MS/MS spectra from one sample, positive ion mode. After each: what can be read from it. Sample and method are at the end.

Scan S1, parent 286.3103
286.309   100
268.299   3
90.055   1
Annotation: A weak lead: SPB 18:0;O, C18H39NO, [M+H]+. This scan alone may not settle the call. RT 2094 s.
Annotated peaks: 268.299 C18H38N+ (H2O lost); 286.309 C18H40NO+ precursor

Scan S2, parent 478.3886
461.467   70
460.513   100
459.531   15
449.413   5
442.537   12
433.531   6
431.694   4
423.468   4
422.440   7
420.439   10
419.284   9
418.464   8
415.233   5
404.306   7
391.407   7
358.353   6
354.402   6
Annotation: Best ion formula, uncertain: C29H52NO4+. This scan alone may not settle the call. RT 2077 s.

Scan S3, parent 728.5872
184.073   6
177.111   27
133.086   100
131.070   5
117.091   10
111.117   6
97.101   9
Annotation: [M+NH4]+ of C38H78O11; a weak lead is CCCCCCCCCCCCCCCCCCOCCOCCOCCOCCOCCOCCOCCOCCOCCOCCO or something close to it. RT 2080 s.
Candidates for C38H78O11 [M+NH4]+, with the chance of each: CCCCCCCCCCCCCCCCCCOCCOCCOCCOCCOCCOCCOCCOCCOCCOCCO (0.37); something else (0.63)
Annotated peaks: 97.101 C7H13+; 111.117 C8H15+; 117.091 C6H13O2+; 131.070 C6H11O3+

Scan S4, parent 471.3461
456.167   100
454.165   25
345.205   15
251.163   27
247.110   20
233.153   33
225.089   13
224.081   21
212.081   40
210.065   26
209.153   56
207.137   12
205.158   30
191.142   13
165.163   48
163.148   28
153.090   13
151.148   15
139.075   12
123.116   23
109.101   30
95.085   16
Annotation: C30H47O4+; most likely C30H46O4 as [M+H]+. No structure assigned. This scan alone may not settle the call. RT 2083 s.
Annotated peaks: 95.085 C7H11+; 109.101 C8H13+; 123.116 C9H15+; 139.075 C8H11O2+; 151.148 C11H19+; 153.090 C9H13O2+; 163.148 C12H19+; 165.163 C12H21+; 191.142 C13H19O+; 205.158 C14H21O+; 207.137 C13H19O2+; 209.153 C13H21O2+; 225.089 C15H13O2+; 233.153 C15H21O2+; 247.110 C18H15O+; 251.163 C15H23O3+; 345.205 C21H29O4+ (C9H18 lost)

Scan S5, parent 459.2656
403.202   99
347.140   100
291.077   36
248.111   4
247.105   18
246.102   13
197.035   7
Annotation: Mass differences fit C4H8 to 403.202. Formula candidates: C26H39N2O3S+, score 0.10. RT 2047 s.

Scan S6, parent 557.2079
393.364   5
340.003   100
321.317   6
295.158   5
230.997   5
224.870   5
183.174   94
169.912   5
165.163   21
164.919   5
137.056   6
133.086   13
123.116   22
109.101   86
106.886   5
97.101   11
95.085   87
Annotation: Low-mass fragments fit 165.163 C12H21+, 123.116 C9H15+, 109.101 C8H13+, 97.101 C7H13+, 95.085 C7H11+. RT 2052 s.

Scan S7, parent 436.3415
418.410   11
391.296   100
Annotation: Best ion formula, uncertain: C26H46NO4+. This scan alone may not settle the call. Some main peaks are unassigned, so the spectrum may be mixed. RT 2089 s.

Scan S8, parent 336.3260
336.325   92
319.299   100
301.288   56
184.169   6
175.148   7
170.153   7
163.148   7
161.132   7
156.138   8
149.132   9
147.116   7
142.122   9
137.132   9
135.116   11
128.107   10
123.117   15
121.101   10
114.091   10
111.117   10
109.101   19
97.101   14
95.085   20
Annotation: Composition C22H42NO+; not identified further. RT 2061 s.
Annotated peaks: 95.085 C7H11+; 97.101 C7H13+; 109.101 C8H13+; 111.117 C8H15+; 114.091 C6H12NO+; 121.101 C9H13+; 123.117 C9H15+; 128.107 C7H14NO+; 135.116 C10H15+; 137.132 C10H17+ (C12H25NO lost); 142.122 C8H16NO+ (C14H26 lost); 147.116 C11H15+ (C11H27NO lost); 149.132 C11H17+ (C11H25NO lost); 156.138 C9H18NO+ (C13H24 lost); 161.132 C12H17+ (C10H25NO lost); 163.148 C12H19+ (C10H23NO lost); 170.153 C10H20NO+ (C12H22 lost); 175.148 C13H19+ (C9H23NO lost); 184.169 C11H22NO+ (C11H20 lost); 301.288 C22H37+ (H2O + NH3 lost); 319.299 C22H39O+ (NH3 lost); 336.325 C22H42NO+ precursor

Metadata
Organism: Homo sapiens
MS platform: LTQ Orbitrap Velos
Sample metadata: material: primary lung fibroblasts; method: lipidomics LC-MS/MS, HSST3 column, positive mode; treatment: icMERS-CoV infection; time: 0 h
Data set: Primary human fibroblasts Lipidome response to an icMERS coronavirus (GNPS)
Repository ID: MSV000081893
